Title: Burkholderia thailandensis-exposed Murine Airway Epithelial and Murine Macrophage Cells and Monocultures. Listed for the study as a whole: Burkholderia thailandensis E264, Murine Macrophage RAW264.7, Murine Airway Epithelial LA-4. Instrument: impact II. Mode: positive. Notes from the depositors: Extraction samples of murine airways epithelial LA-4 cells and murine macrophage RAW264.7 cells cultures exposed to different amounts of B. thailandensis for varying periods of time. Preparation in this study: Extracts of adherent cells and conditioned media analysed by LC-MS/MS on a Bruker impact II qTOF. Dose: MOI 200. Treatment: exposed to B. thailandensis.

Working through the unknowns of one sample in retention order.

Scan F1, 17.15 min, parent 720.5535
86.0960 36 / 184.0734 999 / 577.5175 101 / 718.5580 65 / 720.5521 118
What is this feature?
Likely formula C39H78NO8P ([M+H]+, ion C39H79NO8P+). Likely class: Glycerophospholipids.
Peak assignments: 577.5175: C37H69O4+ | 720.5521: C39H79NO8P+ (precursor)

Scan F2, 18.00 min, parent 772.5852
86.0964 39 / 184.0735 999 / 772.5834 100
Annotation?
Likely formula C43H82NO8P ([M+H]+, ion C43H83NO8P+). Likely class: Glycerophospholipids.

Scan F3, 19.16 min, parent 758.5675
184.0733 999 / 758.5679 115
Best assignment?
Probably PC 34:2, C42H80NO8P, as [M+H]+.

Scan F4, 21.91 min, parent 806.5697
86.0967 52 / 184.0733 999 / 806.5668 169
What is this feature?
Likely formula C46H80NO8P ([M+H]+, ion C46H81NO8P+). Likely class: Glycerophospholipids.
Peak assignments: 86.0967: C5H12N+ | 806.5668: C46H81NO8P+ (precursor)
